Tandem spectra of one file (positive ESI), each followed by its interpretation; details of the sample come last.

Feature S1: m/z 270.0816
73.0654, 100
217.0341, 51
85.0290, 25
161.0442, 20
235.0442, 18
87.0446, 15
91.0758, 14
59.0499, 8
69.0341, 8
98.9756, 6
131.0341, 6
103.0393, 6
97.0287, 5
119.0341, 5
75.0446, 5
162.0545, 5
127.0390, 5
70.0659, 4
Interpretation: Ion C8H16NO9+, likely [M+NH4]+ of C8H12O9; structure open. Estimated probability 0.79. CE 27.5.
Peak formulas, by exact mass: 59.0499 C3H7O+; 69.0341 C4H5O+; 73.0654 C4H9O+ loss of C4H7NO8; 75.0446 C3H7O2+ loss of C5H9NO7; 85.0290 C4H5O2+ loss of C4H11NO7; 87.0446 C4H7O2+ loss of C4H9NO7; 91.0758 C4H11O2+ loss of C4H5NO7; 97.0287 C5H5O2+ loss of C3H11NO7; 103.0393 C4H7O3+ loss of C4H9NO6; 119.0341 C4H7O4+ loss of C4H9NO5; 127.0390 C6H7O3+ loss of C2H9NO6; 131.0341 C5H7O4+ loss of C3H9NO5; 161.0442 C6H9O5+ loss of C2H7NO4; 217.0341 C8H9O7+ loss of 2 H2O + NH3; 235.0442 C8H11O8+ loss of H2O + NH3

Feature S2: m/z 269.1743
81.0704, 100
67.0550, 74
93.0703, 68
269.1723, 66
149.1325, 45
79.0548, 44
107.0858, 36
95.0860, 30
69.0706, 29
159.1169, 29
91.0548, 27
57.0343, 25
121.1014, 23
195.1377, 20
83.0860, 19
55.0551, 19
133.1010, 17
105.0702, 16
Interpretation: Small ions: 149.1325 C11H17+, 133.1010 C10H13+, 121.1014 C9H13+, 107.0858 C8H11+, 105.0702 C8H9+, 95.0860 C7H11+, 93.0703 C7H9+, 91.0548 C7H7+, 83.0860 C6H11+, 81.0704 C6H9+, 79.0548 C6H7+. Commonly read as 91.0548 (benzyl or tropylium), though other structures fit. CE 27.5.

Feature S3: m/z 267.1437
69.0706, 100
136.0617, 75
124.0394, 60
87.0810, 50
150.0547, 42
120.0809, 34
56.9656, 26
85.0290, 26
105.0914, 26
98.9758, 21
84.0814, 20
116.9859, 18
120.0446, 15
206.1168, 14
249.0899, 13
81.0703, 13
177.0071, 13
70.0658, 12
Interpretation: Mass differences fit C6H10O5 to 105.0914, C6H12O6 to 87.0810. Small ions: 150.0547 C8H8NO2+, 124.0394 C6H6NO2+, 120.0809 C8H10N+, 105.0914 C5H13O2+, 87.0810 C5H11O+, 85.0290 C4H5O2+, 81.0703 C6H9+. Commonly read as 120.0809 (phenylalanine immonium), though other structures fit. CE 27.5.

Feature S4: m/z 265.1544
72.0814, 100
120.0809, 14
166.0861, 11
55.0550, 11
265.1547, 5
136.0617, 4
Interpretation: Likely Valylphenylalanine, CC(C)C(N)C(=O)NC(Cc1ccccc1)C(=O)O or a close isomer (C14H20N2O3, [M+H]+). Class: Carboxylic acids and derivatives. Estimated probability 0.77. CE 27.5.
Peak formulas, by exact mass: 55.0550 C4H7+; 72.0814 C4H10N+ loss of C10H11NO3; 120.0809 C8H10N+ loss of C6H11NO3; 166.0861 C9H12NO2+ loss of C5H9NO; 265.1547 C14H21N2O3+ (precursor)
Candidates for C14H20N2O3 [M+H]+, with the chance of each: 0.77 Valylphenylalanine, CC(C)C(N)C(=O)NC(Cc1ccccc1)C(=O)O; 0.23 not listed

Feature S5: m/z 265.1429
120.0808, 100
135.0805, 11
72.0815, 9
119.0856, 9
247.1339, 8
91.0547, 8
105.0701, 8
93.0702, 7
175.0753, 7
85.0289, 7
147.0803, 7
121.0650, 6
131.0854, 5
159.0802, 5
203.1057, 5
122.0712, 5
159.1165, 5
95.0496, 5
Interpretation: Small ions: 159.0802 C11H11O+, 147.0803 C10H11O+, 135.0805 C9H11O+, 131.0854 C10H11+, 122.0712 C6H8N3+, 121.0650 C8H9O+, 120.0808 C8H10N+, 119.0856 C9H11+, 105.0701 C8H9+, 95.0496 C6H7O+, 93.0702 C7H9+, 91.0547 C7H7+, 85.0289 C4H5O2+. Commonly read as 120.0808 (phenylalanine immonium), though other structures fit. CE 27.5.

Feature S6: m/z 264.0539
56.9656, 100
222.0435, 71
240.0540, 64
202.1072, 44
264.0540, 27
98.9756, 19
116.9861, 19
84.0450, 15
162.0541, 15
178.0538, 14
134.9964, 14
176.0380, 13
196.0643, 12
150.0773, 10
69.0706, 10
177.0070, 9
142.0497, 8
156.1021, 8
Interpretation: Reads as calcium adduct ion (CaC11H14NO4+). Estimated probability 0.88. CE 27.5.

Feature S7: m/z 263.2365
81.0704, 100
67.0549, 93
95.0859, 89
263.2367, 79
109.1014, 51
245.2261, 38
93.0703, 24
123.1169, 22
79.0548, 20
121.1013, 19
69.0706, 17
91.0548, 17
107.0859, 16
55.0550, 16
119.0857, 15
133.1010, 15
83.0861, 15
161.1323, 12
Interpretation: Composition C18H31O+; not identified further. Estimated probability 1.00. CE 27.5.
Peak formulas, by exact mass: 55.0550 C4H7+; 67.0549 C5H7+ loss of C13H24O; 69.0706 C5H9+ loss of C13H22O; 79.0548 C6H7+ loss of C12H24O; 81.0704 C6H9+ loss of C12H22O; 83.0861 C6H11+ loss of C12H20O; 91.0548 C7H7+ loss of C11H24O; 93.0703 C7H9+ loss of C11H22O; 95.0859 C7H11+ loss of C11H20O; 107.0859 C8H11+ loss of C10H20O; 109.1014 C8H13+ loss of C10H18O; 119.0857 C9H11+ loss of C9H20O; 121.1013 C9H13+ loss of C9H18O; 123.1169 C9H15+ loss of C9H16O; 133.1010 C10H13+ loss of C8H18O; 161.1323 C12H17+ loss of C6H14O; 245.2261 C18H29+ loss of H2O; 263.2367 C18H31O+ (precursor)

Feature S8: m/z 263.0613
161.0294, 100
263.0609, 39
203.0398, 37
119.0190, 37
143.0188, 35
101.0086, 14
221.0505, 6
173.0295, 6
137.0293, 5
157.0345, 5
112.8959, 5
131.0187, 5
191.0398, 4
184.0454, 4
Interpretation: Mass differences fit C2H4O2 to 203.0398, C6H10O5 to 101.0086. CE 27.5.

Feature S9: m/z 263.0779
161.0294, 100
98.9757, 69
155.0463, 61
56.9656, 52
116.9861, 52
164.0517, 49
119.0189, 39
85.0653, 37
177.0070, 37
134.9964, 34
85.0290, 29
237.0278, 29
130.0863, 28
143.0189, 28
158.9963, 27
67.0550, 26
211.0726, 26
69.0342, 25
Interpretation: Small ions: 130.0863 C6H12NO2+, 85.0653 C5H9O+, 85.0290 C4H5O2+. CE 27.5.

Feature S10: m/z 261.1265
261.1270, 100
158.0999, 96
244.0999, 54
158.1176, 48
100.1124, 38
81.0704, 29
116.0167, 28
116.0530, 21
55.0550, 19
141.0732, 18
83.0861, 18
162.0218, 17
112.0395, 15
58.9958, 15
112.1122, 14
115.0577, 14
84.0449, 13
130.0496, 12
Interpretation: Tentatively 2-[(2-pentyl-1,3-thiazolidine-4-carbonyl)amino]acetic acid, CCCCCC1NC(C(=O)NCC(=O)O)CS1 or a related isomer (C11H20N2O3S, [M+H]+). Estimated probability 0.64. CE 27.5.
Peak formulas, by exact mass: 55.0550 C4H7+; 58.9958 C2H3S+; 81.0704 C6H9+ loss of C5H12N2O3S; 83.0861 C6H11+ loss of C5H10N2O3S; 84.0449 C4H6NO+ loss of C7H15NO2S; 100.1124 C6H14N+ loss of C5H7NO3S; 112.0395 C5H6NO2+ loss of C6H15NOS; 112.1122 C7H14N+ loss of C4H7NO3S; 115.0577 C6H11S+ loss of C5H10N2O3; 116.0167 C4H6NOS+ loss of C7H15NO2; 116.0530 C5H10NS+ loss of C6H11NO3; 130.0496 C5H8NO3+ loss of C6H13NS; 141.0732 C8H13S+ loss of C3H8N2O3; 158.0999 C8H16NS+ loss of C3H5NO3; 158.1176 C8H16NO2+ loss of C3H5NOS; 162.0218 C5H8NO3S+ loss of C6H13N; 244.0999 C11H18NO3S+ loss of NH3; 261.1270 C11H21N2O3S+ (precursor)
Candidates for C11H20N2O3S [M+H]+, with the chance of each: 0.64 2-[(2-pentyl-1,3-thiazolidine-4-carbonyl)amino]acetic acid, CCCCCC1NC(C(=O)NCC(=O)O)CS1; 0.36 not listed

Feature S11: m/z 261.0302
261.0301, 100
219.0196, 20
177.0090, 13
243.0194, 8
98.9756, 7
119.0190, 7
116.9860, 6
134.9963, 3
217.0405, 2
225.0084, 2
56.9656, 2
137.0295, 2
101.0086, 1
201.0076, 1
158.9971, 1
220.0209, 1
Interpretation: Ranked ion formulas (unconfirmed): C5H14N2O6PS+ 0.12. Mass differences fit H2O to 243.0194, C2H2O to 219.0196, CO2 to 217.0405. CE 27.5.

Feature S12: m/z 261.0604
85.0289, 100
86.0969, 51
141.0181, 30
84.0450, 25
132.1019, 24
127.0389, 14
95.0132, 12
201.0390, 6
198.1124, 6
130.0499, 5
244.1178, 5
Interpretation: Mass differences fit C6H8O6 to 85.0289. Small ions: 127.0389 C6H7O3+, 95.0132 C5H3O2+, 85.0289 C4H5O2+, 84.0450 C4H6NO+. Commonly read as 84.0450 (glutamate or glutamine fragment), though other structures fit. CE 27.5.

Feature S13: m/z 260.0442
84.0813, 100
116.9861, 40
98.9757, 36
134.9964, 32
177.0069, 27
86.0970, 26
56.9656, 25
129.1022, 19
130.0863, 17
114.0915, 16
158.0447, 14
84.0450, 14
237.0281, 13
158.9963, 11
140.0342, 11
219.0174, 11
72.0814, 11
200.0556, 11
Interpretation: Reads as calcium adduct ion (CaC8H14NO6+). Estimated probability 0.56. CE 27.5.

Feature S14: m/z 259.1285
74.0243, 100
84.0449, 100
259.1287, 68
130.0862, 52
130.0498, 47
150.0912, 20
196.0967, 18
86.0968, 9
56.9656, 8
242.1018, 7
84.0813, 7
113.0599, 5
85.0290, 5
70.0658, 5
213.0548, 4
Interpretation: Ion C11H19N2O5+, likely [M+H]+ of C11H18N2O5; structure open. Estimated probability 0.89. CE 27.5.
Peak formulas, by exact mass: 70.0658 C4H8N+ loss of C7H11NO5; 74.0243 C2H4NO2+ loss of C9H15NO3; 84.0449 C4H6NO+ loss of C7H13NO4; 84.0813 C5H10N+ loss of C6H9NO5; 85.0290 C4H5O2+ loss of C7H14N2O3; 86.0968 C5H12N+ loss of C6H7NO5; 113.0599 C6H9O2+ loss of C5H10N2O3; 130.0498 C5H8NO3+ loss of C6H11NO2; 130.0862 C6H12NO2+ loss of C5H7NO3; 150.0912 C9H12NO+ loss of C2H7NO4; 196.0967 C10H14NO3+ loss of CH5NO2; 242.1018 C11H16NO5+ loss of NH3; 259.1287 C11H19N2O5+ (precursor)
Candidates for C11H18N2O5 [M+H]+, with the chance of each: 0.12 C=C(C)CC(NC(=O)CCC(N)C(=O)O)C(=O)O (in silico); 0.88 not listed

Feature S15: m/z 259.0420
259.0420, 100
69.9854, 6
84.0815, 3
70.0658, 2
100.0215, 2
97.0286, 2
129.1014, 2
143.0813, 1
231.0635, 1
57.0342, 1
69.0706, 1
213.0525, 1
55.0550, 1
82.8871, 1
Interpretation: Small ions: 97.0286 C5H5O2+. CE 27.5.

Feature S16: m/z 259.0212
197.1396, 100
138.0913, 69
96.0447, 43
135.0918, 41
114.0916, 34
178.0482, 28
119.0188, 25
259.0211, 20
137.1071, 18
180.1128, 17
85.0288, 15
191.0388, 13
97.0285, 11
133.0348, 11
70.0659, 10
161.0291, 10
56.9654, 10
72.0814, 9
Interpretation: Small ions: 97.0285 C5H5O2+, 96.0447 C5H6NO+, 85.0288 C4H5O2+. CE 27.5.

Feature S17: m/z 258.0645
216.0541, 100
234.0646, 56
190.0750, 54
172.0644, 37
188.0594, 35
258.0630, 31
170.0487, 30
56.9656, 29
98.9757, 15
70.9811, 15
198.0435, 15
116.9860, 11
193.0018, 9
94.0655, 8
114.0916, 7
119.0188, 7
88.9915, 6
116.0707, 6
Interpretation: Reads as calcium adduct ion (CaC9H16NO5+). Estimated probability 0.67. CE 27.5.

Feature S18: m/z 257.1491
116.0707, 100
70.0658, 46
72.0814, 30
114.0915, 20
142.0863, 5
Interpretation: Tentatively CC(=O)NC(C(=O)N1CCCC1C(=O)O)C(C)C or a related isomer (C12H20N2O4, [M+H]+). Class: Carboxylic acids and derivatives. Estimated probability 0.52. CE 27.5.
Peak formulas, by exact mass: 70.0658 C4H8N+ loss of C8H13NO4; 72.0814 C4H10N+ loss of C8H11NO4; 114.0915 C6H12NO+ loss of C6H9NO3; 116.0707 C5H10NO2+ loss of C7H11NO2; 142.0863 C7H12NO2+ loss of C5H9NO2
Candidates for C12H20N2O4 [M+H]+, with the chance of each: 0.52 CC(=O)NC(C(=O)N1CCCC1C(=O)O)C(C)C; 0.48 not listed

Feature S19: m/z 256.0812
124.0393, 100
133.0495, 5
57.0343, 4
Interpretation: [M]+ of C11H14NO6, probably ribosylnicotinic acid, O=C([O-])c1ccc[n+](C2OC(CO)C(O)C2O)c1. Estimated probability 0.83. CE 27.5.
Peak formulas, by exact mass: 57.0343 C3H5O+ loss of C8H9NO5; 124.0393 C6H6NO2+ (*[n+]1cccc(C(=O)[O-])c1); 133.0495 C5H9O4+ (*C1OC(CO)C(O)C1O)
Candidates for C11H13NO6 [M]+, with the chance of each: 0.83 ribosylnicotinic acid, O=C([O-])c1ccc[n+](C2OC(CO)C(O)C2O)c1; 0.17 not listed

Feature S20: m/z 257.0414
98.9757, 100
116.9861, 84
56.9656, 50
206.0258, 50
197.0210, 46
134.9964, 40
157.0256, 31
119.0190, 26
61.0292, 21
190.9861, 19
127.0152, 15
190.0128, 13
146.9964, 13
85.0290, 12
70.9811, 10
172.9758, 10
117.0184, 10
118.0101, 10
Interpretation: Mass differences fit C2H4O2 to 197.0210. Small ions: 117.0184 C4H5O4+, 85.0290 C4H5O2+. CE 27.5.

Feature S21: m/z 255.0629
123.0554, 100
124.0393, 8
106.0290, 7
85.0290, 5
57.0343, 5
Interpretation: Small ions: 124.0393 C6H6NO2+, 123.0554 C6H7N2O+, 85.0290 C4H5O2+. CE 27.5.

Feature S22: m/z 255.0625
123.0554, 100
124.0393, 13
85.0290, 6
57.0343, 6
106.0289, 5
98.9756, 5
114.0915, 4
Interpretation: Small ions: 124.0393 C6H6NO2+, 123.0554 C6H7N2O+, 85.0290 C4H5O2+. CE 27.5.

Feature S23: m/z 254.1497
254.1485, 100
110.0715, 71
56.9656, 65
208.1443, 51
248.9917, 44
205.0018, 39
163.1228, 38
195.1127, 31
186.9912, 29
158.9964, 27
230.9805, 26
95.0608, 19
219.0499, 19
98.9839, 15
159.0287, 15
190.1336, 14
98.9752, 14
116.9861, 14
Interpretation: Mass differences fit CH2O2 to 208.1443, CH2O2 + H2O to 190.1336. Small ions: 163.1228 C10H15N2+, 110.0715 C5H8N3+, 95.0608 C5H7N2+. Commonly read as 110.0715 (histidine immonium), though other structures fit. CE 27.5.

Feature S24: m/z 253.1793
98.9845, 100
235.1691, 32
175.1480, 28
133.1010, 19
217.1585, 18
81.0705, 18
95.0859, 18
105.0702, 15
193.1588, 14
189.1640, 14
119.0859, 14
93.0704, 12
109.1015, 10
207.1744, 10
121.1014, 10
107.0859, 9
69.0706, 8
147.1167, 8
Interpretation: Composition C15H25O3+; not identified further. Estimated probability 1.00. CE 27.5.
Peak formulas, by exact mass: 69.0706 C5H9+ loss of C10H16O3; 81.0705 C6H9+ loss of C9H16O3; 93.0704 C7H9+ loss of C8H16O3; 95.0859 C7H11+ loss of C8H14O3; 105.0702 C8H9+ loss of C7H16O3; 107.0859 C8H11+ loss of C7H14O3; 109.1015 C8H13+ loss of C7H12O3; 119.0859 C9H11+ loss of C6H14O3; 121.1014 C9H13+ loss of C6H12O3; 133.1010 C10H13+ loss of C5H12O3; 147.1167 C11H15+ loss of C4H10O3; 175.1480 C13H19+ loss of C2H6O3; 189.1640 C14H21+ loss of CH2O2 + H2O; 193.1588 C13H21O+ loss of C2H4O2; 207.1744 C14H23O+ loss of CH2O2; 217.1585 C15H21O+ loss of 2 H2O; 235.1691 C15H23O2+ loss of H2O

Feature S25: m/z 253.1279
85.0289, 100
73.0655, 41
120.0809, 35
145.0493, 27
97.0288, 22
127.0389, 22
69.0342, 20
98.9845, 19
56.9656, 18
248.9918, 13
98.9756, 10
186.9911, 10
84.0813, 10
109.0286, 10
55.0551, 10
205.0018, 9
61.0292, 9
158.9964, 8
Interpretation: Mass differences fit C6H12O6 to 73.0655. Small ions: 120.0809 C8H10N+, 109.0286 C6H5O2+, 97.0288 C5H5O2+, 85.0289 C4H5O2+, 84.0813 C5H10N+. Commonly read as 120.0809 (phenylalanine immonium), though other structures fit. CE 27.5.

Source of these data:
Organism listed for the study: Ziziphus jujuba
MS platform: Q Exactive
Study: Reference metabolome of Ziziphus jujuba, several tissues, redundant spectra removed
